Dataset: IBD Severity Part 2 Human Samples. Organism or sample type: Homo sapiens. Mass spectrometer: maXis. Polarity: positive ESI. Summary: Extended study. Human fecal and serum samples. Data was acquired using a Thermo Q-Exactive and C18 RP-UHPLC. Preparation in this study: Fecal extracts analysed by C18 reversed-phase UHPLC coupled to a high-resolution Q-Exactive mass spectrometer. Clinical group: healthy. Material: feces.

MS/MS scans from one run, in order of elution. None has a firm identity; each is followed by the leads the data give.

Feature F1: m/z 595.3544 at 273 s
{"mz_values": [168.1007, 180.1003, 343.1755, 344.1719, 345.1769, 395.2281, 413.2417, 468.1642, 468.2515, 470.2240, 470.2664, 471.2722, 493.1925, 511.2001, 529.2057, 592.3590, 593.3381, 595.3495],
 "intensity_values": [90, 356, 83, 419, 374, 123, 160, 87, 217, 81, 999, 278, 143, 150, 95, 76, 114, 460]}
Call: C33H47N4O6+; most likely C33H46N4O6 as [M+H]+. No structure assigned. (p = 0.75).
Fragment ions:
595.3495 = C33H47N4O6+ (precursor)
470.2664 = C31H36NO3+
468.2515 = C31H34NO3+
413.2417 = C24H33N2O4+
395.2281 = C19H31N4O5+
345.1769 = C14H25N4O6+
344.1719 = C19H24N2O4+•
343.1755 = C18H23N4O3+
180.1003 = C10H14NO2+
168.1007 = C9H14NO2+

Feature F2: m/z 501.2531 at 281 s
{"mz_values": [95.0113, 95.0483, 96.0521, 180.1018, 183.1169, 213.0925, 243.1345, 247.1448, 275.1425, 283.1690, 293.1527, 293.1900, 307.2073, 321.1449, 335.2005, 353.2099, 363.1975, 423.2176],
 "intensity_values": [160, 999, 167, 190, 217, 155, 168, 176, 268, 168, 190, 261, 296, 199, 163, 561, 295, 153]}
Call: No confident formula. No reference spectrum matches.

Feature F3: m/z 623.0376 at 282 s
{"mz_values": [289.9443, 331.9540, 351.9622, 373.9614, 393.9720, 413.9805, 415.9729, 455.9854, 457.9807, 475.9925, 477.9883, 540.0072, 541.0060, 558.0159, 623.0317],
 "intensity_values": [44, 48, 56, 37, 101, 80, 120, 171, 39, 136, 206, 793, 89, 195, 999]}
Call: Reads as inorganic or metal-containing ion. This scan alone may not settle the call. (p = 0.78)

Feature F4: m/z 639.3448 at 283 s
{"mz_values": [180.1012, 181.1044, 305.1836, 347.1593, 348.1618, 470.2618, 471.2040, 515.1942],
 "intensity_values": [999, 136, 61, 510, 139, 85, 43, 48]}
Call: C34H47N4O8+; most likely C34H46N4O8 as [M+H]+. No structure assigned. (p = 0.76).
Fragment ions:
470.2618 = C26H36N3O5+
347.1593 = C18H23N2O5+
305.1836 = C17H25N2O3+
180.1012 = C10H14NO2+

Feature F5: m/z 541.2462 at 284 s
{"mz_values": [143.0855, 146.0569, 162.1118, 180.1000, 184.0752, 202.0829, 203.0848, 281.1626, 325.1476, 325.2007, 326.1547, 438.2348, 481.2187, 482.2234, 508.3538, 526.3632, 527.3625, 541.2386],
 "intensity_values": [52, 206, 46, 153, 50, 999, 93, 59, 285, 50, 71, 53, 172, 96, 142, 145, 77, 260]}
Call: Mass differences fit C2H4O2 to 481.2187. Fragments with one fitting formula: 143.0855 C11H11+. No confident formula. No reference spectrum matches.

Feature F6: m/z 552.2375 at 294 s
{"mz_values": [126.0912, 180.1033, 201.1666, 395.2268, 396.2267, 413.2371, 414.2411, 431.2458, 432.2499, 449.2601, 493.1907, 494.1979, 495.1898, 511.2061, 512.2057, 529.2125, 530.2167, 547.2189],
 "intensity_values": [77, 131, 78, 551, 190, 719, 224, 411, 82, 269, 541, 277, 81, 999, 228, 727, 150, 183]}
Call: Fragments with one fitting formula: 126.0912 C7H12NO+. No confident formula. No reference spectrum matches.

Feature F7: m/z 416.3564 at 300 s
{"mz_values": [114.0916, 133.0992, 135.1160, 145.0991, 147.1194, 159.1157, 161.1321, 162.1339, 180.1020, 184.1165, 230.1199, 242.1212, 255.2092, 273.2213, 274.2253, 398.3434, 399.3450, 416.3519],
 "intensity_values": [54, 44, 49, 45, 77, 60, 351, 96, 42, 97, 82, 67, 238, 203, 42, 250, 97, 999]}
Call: Tentatively Tomatidine, CC1CCC2(NC1)OC1CC3C4CCC5CC(O)CCC5(C)C4CCC3(C)C1C2C (C27H45NO2, [M+H]+). (p = 0.66).
Fragment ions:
416.3519 = C27H46NO2+ (precursor)
273.2213 = C19H29O+
255.2092 = C19H27+
180.1020 = C10H14NO2+
161.1321 = C12H17+
159.1157 = C12H15+
135.1160 = C10H15+
114.0916 = C6H12NO+
Structure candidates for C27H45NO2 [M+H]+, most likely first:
Tomatidine, CC1CCC2(NC1)OC1CC3C4CCC5CC(O)CCC5(C)C4CCC3(C)C1C2C, p=66%
CC1=C(CCC(C)CN)OC2CC3C4CCC5CC(O)CCC5(C)C4CCC3(C)C12, p=4%
COC1CCC2C(CCC3C2CCC2(C)C3CC3OC4(CCC(C)CN4)C(C)C32)C1, p=3%
something else, p=27%

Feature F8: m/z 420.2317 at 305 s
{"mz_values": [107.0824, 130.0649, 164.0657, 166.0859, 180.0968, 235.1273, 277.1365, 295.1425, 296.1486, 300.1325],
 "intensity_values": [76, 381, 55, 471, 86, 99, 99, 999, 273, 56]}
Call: Ion formula probably C25H30N3O3+. (p = 0.61).
Fragment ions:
300.1325 = C16H18N3O3+
295.1425 = C18H19N2O2+
166.0859 = C9H12NO2+
130.0649 = C9H8N+

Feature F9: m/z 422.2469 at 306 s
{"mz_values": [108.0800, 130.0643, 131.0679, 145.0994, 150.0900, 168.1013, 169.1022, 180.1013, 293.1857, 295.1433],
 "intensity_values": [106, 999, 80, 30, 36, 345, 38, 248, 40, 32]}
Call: C25H32N3O3+; most likely C25H31N3O3 as [M+H]+. No structure assigned. (p = 0.89).
Fragment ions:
293.1857 = C16H25N2O3+
180.1013 = C10H14NO2+
168.1013 = C9H14NO2+
130.0643 = C9H8N+
108.0800 = C7H10N+

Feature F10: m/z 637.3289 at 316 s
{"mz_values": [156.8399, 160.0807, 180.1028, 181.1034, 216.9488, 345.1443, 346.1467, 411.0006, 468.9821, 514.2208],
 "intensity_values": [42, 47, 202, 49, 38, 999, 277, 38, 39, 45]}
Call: Ion formula probably C34H45N4O8+. (p = 0.64).
Fragment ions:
514.2208 = C31H32NO6+
345.1443 = C18H21N2O5+

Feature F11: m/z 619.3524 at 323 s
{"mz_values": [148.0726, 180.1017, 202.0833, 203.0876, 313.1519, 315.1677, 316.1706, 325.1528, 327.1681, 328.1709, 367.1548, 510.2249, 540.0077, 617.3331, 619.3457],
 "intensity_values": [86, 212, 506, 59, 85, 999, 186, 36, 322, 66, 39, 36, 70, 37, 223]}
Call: Likely Stercobilinogen, CCC1C(=O)NC(Cc2[nH]c(Cc3[nH]c(CC4NC(=O)C(C)C4CC)c(C)c3CCC(=O)O)c(CCC(=O)O)c2C)C1C (C33H48N4O6, [M+Na]+). (p = 0.70).
Fragment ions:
619.3457 = C33H48N4NaO6+ (precursor)
327.1681 = C19H23N2O3+
313.1519 = C16H22N2NaO3+
202.0833 = C10H13NNaO2+
180.1017 = C10H14NO2+
148.0726 = C7H11NNaO+
Structure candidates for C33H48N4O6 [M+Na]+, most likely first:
Stercobilinogen, CCC1C(=O)NC(Cc2[nH]c(Cc3[nH]c(CC4NC(=O)C(C)C4CC)c(C)c3CCC(=O)O)c(CCC(=O)O)c2C)C1C, p=70%
something else, p=30%

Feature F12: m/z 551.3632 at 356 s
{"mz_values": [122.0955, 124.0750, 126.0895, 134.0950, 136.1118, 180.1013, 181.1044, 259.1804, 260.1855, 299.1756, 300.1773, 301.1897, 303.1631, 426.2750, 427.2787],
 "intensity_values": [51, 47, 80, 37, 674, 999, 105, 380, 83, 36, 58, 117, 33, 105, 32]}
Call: Fragments with one fitting formula: 136.1118 C9H14N+, 122.0955 C8H12N+. No confident formula. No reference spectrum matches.

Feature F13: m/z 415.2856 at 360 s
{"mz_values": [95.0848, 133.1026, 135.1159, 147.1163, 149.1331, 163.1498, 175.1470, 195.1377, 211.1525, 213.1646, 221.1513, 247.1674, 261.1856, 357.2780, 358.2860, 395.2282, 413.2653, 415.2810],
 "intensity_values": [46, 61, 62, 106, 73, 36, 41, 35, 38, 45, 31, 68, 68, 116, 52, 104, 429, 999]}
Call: The ion is C24H40NaO4+.

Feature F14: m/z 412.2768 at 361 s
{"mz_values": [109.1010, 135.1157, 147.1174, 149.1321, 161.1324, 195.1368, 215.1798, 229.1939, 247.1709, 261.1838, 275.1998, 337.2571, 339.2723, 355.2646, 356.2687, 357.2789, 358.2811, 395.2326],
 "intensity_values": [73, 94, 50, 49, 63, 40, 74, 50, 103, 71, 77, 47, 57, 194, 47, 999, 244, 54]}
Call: Fragments with one fitting formula: 161.1324 C12H17+, 135.1157 C10H15+, 109.1010 C8H13+. No confident formula. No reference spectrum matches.

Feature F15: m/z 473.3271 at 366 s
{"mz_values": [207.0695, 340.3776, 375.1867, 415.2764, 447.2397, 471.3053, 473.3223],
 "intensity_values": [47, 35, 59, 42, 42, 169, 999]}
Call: Ion formula probably C27H46NaO5+. This scan alone may not settle the call.

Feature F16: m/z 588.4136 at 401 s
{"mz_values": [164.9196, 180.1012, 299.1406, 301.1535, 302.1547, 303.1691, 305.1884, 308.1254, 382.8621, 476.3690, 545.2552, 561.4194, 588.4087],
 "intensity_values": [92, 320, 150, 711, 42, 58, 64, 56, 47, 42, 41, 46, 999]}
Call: C30H55N5NaO5+; most likely C30H55N5O5 as [M+Na]+. No structure assigned. Another ion of the same compound would help confirm this. (p = 0.81).
Fragment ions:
588.4087 = C30H55N5NaO5+ (precursor)
305.1884 = C22H25O+
303.1691 = C17H23N2O3+
301.1535 = C17H21N2O3+
180.1012 = C10H14NO2+

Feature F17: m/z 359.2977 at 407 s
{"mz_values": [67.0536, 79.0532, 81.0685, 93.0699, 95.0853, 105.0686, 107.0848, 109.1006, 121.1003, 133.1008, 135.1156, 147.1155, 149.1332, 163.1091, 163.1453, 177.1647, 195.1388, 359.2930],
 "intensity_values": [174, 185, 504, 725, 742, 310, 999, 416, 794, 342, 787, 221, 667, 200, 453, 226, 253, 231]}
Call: Tentatively Lithocholic acid, CC(CCC(=O)O)C1CCC2C3CCC4CC(O)CCC4(C)C3CCC12C (C24H40O3, [M+H-H2O]+). (p = 0.59).
Fragment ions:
359.2930 = C24H39O2+ (precursor)
147.1155 = C11H15+
135.1156 = C10H15+
133.1008 = C10H13+
121.1003 = C9H13+
109.1006 = C8H13+
107.0848 = C8H11+
105.0686 = C8H9+
95.0853 = C7H11+
93.0699 = C7H9+
79.0532 = C6H7+
67.0536 = C5H7+
Structure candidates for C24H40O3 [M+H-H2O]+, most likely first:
Lithocholic acid, CC(CCC(=O)O)C1CCC2C3CCC4CC(O)CCC4(C)C3CCC12C, p=59%
CC(CCC(=O)O)C1CCC2C3CCC4CCCC(O)C4(C)C3CCC12C, p=4%
7alpha-Hydroxy-5beta-cholan-24-oic Acid, CC(CCC(=O)O)C1CCC2C3C(O)CC4CCCCC4(C)C3CCC12C, p=3%
something else, p=34%

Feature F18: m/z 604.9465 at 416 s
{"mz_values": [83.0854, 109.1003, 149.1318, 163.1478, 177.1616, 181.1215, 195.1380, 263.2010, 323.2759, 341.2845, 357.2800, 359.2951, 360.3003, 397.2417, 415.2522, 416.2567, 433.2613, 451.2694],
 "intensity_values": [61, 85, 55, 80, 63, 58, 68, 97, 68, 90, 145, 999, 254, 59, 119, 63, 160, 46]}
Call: Fragments with one fitting formula: 163.1478 C12H19+, 149.1318 C11H17+, 109.1003 C8H13+, 83.0854 C6H11+. No confident formula. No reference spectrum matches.

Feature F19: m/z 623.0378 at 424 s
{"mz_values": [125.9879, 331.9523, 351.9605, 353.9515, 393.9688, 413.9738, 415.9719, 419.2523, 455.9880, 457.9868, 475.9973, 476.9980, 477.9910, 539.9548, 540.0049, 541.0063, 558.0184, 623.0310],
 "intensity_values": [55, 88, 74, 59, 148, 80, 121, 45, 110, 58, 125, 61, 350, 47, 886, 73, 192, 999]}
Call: Reads as inorganic or metal-containing ion. This scan alone may not settle the call. (p = 0.78)

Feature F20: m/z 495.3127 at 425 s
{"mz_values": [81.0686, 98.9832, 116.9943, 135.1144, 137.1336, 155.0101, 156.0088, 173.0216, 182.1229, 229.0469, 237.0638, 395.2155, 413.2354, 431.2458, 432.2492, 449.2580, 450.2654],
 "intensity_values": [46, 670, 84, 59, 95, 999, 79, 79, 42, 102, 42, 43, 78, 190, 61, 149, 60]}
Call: C24H48O8P+; most likely C24H47O8P as [M+H]+. No structure assigned. Class: Glycerophospholipids. This scan alone may not settle the call. (p = 0.93).
Fragment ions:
229.0469 = C6H14O7P+
155.0101 = C3H8O5P+
98.9832 = H4O4P+
81.0686 = C6H9+

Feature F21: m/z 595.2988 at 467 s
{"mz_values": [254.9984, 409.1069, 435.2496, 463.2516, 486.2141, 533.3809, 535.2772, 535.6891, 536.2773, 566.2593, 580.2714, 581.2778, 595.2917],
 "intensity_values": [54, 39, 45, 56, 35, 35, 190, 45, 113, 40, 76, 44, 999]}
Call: Formula candidates: C31H49O7P2+ (73% of fragment height). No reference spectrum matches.

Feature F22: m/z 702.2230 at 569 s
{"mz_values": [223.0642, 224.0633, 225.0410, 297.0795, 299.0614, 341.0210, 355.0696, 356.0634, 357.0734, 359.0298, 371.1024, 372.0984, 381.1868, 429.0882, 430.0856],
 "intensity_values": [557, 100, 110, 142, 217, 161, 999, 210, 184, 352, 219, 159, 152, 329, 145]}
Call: Reads as siloxane background ion. (p = 0.95)

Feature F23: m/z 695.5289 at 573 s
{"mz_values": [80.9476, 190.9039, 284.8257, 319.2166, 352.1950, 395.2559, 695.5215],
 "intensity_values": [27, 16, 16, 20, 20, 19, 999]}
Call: The ion is C42H72NaO6+. Another ion of the same compound would help confirm this.

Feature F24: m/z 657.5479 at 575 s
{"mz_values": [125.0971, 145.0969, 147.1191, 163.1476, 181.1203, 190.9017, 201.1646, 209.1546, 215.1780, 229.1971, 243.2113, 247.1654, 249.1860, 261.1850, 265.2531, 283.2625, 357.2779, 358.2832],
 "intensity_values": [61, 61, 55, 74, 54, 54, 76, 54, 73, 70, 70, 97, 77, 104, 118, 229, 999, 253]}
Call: Ion formula probably C42H73O5+. This scan alone may not settle the call. (p = 0.76).
Fragment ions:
357.2779 = C24H37O2+
283.2625 = C18H35O2+
261.1850 = C17H25O2+
215.1780 = C16H23+
163.1476 = C12H19+
Structure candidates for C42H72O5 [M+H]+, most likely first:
CCCCCCCCC=CCCCCCCCC(=O)OC1CCC2(C)C(CCC3C2CC(O)C2(C)C(C(C)CCC(=O)O)CCC32)C1, p=23%
CCCCCCCCC=CCCCCCCCC(=O)OC1CCC2(C)C(C1)CC(O)C1C2CCC2(C)C(C(C)CCC(=O)O)CCC12 (in silico), p=5%
something else, p=72%

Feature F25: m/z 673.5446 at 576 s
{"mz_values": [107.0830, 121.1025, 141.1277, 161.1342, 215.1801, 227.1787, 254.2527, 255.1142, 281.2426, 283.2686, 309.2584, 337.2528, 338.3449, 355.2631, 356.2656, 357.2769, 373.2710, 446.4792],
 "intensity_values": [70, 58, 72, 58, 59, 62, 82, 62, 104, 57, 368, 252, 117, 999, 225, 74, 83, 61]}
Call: The ion is C42H73O6+. This scan alone may not settle the call.
